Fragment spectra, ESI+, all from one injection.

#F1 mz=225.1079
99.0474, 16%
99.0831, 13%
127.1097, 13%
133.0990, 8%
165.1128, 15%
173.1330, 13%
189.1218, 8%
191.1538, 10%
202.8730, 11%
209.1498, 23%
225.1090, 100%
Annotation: Tentative composition C10H18NaO4+. Another ion of the same compound would help confirm this. Observed at 232 s.

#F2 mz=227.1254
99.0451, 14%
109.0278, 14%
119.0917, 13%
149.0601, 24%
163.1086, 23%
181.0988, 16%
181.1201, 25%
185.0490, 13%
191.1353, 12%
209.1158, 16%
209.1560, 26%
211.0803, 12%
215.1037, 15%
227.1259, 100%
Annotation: The ion is C12H19O4+. This scan alone may not settle the call. Much of the strong signal is not assigned to this ion. Observed at 221 s.

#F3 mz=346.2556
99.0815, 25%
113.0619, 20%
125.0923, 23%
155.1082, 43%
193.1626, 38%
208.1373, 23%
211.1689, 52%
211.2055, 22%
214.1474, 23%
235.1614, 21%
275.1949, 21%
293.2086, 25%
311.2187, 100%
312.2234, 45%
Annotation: Tentative composition C18H36NO5+. This scan alone may not settle the call. Much of the strong signal is not assigned to this ion. Observed at 228 s.

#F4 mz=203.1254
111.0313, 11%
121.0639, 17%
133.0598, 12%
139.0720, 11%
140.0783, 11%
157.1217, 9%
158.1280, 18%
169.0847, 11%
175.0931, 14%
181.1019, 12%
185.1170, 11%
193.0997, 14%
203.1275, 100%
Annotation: The ion is C10H19O4+. This scan alone may not settle the call. Observed at 231 s.

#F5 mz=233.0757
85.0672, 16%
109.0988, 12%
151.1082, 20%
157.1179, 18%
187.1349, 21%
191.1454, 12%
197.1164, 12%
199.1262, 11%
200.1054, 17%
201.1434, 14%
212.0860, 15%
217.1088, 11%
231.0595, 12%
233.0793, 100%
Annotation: Tentative composition C11H14NaO4+. Another ion of the same compound would help confirm this. Much of the strong signal is not assigned to this ion. Observed at 231 s.

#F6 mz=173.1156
91.0634, 6%
95.0857, 20% (C7H11+ loss of C2H6O3)
99.0434, 8% (C5H7O2+ loss of C4H10O)
99.0791, 6% (C6H11O+ loss of C3H6O2)
109.1013, 8% (C8H13+ loss of CH2O2 + H2O)
110.1058, 10%
119.0911, 12%
138.0914, 8%
144.1019, 10%
155.1059, 100% (C9H15O2+ loss of H2O)
155.1546, 7%
156.0614, 7%
156.1077, 12%
173.1162, 20% (C9H17O3+ (precursor))
Annotation: Likely formula C9H16O3 ([M+H]+, ion C9H17O3+). This scan alone may not settle the call. Observed at 224 s.
Ranked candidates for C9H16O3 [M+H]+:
4-oxononanoic acid, CCCCCC(=O)CCC(=O)O (0.16)
6-(2-hydroxybutyl)oxan-2-one, CCC(O)CC1CCCC(=O)O1 (0.05)
not listed (0.79)

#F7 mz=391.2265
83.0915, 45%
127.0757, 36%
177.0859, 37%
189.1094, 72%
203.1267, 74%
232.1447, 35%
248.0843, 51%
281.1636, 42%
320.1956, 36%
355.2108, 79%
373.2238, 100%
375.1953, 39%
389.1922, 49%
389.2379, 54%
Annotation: Tentative composition C20H33F2O5+. This scan alone may not settle the call. Observed at 234 s.

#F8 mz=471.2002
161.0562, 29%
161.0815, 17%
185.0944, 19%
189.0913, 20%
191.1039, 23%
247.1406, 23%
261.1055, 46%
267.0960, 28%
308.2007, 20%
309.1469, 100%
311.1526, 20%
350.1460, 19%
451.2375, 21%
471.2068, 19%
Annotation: Tentative composition C26H31O8+. This scan alone may not settle the call. Much of the strong signal is not assigned to this ion. Observed at 237 s.

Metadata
Sample origin: Homo sapiens
Instrument: maXis
Method: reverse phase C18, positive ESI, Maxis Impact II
Clinical group: healthy
Time: Week 3
Material: skin swab, lower back
Dataset: Lululemon clothes study
